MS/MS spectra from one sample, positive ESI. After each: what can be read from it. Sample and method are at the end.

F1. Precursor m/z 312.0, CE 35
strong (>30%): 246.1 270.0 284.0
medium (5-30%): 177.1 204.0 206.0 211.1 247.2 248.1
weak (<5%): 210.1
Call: Reads as inorganic or metal-containing ion. This scan alone may not settle the call. Confidence 0.78. Retention 0.0 min.

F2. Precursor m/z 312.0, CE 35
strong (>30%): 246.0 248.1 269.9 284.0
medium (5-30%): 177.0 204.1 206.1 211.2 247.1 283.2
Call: Reads as inorganic or metal-containing ion. This scan alone may not settle the call. Confidence 0.78. Retention 0.1 min.

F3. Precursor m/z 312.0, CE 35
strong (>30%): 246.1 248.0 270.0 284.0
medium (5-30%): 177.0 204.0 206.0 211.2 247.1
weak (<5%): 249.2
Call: Reads as inorganic or metal-containing ion. This scan alone may not settle the call. Confidence 0.78. Retention 0.1 min.

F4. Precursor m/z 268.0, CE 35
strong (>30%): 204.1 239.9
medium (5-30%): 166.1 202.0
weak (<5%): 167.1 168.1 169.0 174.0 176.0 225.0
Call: Reads as inorganic or metal-containing ion. This scan alone may not settle the call. Confidence 0.78. Retention 0.1 min.

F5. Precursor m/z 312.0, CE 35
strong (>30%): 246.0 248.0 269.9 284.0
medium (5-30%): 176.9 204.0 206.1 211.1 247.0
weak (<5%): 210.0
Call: Reads as inorganic or metal-containing ion. This scan alone may not settle the call. Confidence 0.78. Retention 0.1 min.

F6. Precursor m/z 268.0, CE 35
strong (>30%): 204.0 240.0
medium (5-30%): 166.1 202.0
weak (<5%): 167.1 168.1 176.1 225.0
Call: Reads as inorganic or metal-containing ion. This scan alone may not settle the call. Confidence 0.78. Retention 0.1 min.

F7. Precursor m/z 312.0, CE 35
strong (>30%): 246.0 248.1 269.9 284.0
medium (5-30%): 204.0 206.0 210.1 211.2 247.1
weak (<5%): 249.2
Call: Reads as inorganic or metal-containing ion. This scan alone may not settle the call. Confidence 0.78. Retention 0.1 min.

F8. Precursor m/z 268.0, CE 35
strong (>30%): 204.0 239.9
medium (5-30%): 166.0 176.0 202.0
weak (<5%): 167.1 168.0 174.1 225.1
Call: Reads as inorganic or metal-containing ion. This scan alone may not settle the call. Confidence 0.78. Retention 0.1 min.

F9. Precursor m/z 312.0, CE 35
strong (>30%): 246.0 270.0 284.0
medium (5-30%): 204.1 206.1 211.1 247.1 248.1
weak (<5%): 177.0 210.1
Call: Reads as inorganic or metal-containing ion. This scan alone may not settle the call. Confidence 0.78. Retention 0.2 min.

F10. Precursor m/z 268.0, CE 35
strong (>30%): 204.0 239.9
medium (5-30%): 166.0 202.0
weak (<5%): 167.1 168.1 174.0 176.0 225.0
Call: Reads as inorganic or metal-containing ion. Confidence 0.80. Retention 0.2 min.

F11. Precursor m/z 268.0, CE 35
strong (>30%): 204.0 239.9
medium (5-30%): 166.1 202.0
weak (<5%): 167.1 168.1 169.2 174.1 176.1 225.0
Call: Reads as inorganic or metal-containing ion. This scan alone may not settle the call. Confidence 0.77. Retention 0.2 min.

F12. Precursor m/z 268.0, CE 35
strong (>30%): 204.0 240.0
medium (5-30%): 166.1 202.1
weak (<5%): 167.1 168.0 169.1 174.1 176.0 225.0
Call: Reads as inorganic or metal-containing ion. This scan alone may not settle the call. Confidence 0.78. Retention 0.2 min.

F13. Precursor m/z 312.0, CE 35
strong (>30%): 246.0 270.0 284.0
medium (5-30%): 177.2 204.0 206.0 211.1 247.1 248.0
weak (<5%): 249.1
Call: Reads as inorganic or metal-containing ion. This scan alone may not settle the call. Confidence 0.78. Retention 0.3 min.

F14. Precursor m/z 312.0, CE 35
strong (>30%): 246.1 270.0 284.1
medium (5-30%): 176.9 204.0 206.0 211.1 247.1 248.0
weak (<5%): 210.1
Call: Reads as inorganic or metal-containing ion. This scan alone may not settle the call. Confidence 0.78. Retention 0.3 min.

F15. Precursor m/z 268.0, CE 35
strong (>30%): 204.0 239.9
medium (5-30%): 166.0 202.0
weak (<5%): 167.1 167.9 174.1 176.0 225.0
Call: Reads as inorganic or metal-containing ion. Confidence 0.80. Retention 0.3 min.

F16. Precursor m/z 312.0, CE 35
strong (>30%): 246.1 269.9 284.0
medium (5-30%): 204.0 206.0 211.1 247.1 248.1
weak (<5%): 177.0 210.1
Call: Reads as inorganic or metal-containing ion. Confidence 0.80. Retention 0.3 min.

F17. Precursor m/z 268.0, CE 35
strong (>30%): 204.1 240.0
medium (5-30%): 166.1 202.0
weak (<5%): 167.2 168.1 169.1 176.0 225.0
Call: Reads as inorganic or metal-containing ion. This scan alone may not settle the call. Confidence 0.78. Retention 0.3 min.

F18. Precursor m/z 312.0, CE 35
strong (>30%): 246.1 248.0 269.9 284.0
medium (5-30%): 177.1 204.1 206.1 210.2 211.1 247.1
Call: Reads as inorganic or metal-containing ion. This scan alone may not settle the call. Confidence 0.78. Retention 0.3 min.

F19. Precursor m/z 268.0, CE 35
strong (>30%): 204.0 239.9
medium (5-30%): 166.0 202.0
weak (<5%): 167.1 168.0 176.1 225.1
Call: Reads as inorganic or metal-containing ion. Confidence 0.80. Retention 0.3 min.

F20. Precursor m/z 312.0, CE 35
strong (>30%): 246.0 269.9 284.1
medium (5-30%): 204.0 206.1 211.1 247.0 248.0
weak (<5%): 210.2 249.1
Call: Reads as inorganic or metal-containing ion. This scan alone may not settle the call. Confidence 0.78. Retention 0.4 min.

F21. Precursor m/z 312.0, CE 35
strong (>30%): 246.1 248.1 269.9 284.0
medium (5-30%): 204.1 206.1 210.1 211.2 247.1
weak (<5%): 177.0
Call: Reads as inorganic or metal-containing ion. This scan alone may not settle the call. Confidence 0.78. Retention 0.4 min.

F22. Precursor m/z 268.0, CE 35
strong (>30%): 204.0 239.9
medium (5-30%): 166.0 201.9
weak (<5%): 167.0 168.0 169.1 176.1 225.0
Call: Reads as inorganic or metal-containing ion. Confidence 0.80. Retention 0.4 min.

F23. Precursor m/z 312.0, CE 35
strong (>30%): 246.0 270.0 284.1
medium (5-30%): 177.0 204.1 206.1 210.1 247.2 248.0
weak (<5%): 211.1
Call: Reads as inorganic or metal-containing ion. This scan alone may not settle the call. Confidence 0.78. Retention 0.4 min.

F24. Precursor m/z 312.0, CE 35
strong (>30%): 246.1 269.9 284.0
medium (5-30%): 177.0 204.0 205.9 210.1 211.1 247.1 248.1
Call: Reads as inorganic or metal-containing ion. This scan alone may not settle the call. Confidence 0.78. Retention 0.4 min.

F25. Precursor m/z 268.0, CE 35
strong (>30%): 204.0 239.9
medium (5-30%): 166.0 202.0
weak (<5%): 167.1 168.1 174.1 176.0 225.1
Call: Reads as inorganic or metal-containing ion. This scan alone may not settle the call. Confidence 0.78. Retention 0.4 min.

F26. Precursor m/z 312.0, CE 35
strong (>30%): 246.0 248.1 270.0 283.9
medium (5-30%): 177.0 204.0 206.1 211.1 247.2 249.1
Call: Reads as inorganic or metal-containing ion. This scan alone may not settle the call. Confidence 0.78. Retention 0.5 min.

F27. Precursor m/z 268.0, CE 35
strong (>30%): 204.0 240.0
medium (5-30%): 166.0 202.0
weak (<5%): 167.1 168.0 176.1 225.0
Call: Reads as inorganic or metal-containing ion. This scan alone may not settle the call. Confidence 0.78. Retention 0.5 min.

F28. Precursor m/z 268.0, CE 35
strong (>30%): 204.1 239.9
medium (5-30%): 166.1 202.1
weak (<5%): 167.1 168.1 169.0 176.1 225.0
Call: Reads as inorganic or metal-containing ion. This scan alone may not settle the call. Confidence 0.78. Retention 0.5 min.

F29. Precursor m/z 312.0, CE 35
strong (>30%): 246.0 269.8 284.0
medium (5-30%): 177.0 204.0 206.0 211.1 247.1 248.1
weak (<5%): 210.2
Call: Reads as inorganic or metal-containing ion. This scan alone may not settle the call. Confidence 0.78. Retention 0.5 min.

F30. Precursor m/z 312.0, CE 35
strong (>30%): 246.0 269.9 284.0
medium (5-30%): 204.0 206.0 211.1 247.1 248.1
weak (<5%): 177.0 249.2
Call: Reads as inorganic or metal-containing ion. This scan alone may not settle the call. Confidence 0.78. Retention 0.6 min.

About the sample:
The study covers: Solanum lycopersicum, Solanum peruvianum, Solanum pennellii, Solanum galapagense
Mass spectrometer: LTQ-FT (Thermo Fisher Scientific)
This injection: cultivar: Furikoma; tissue: fruit; organism: Solanum lycopersicum
Title: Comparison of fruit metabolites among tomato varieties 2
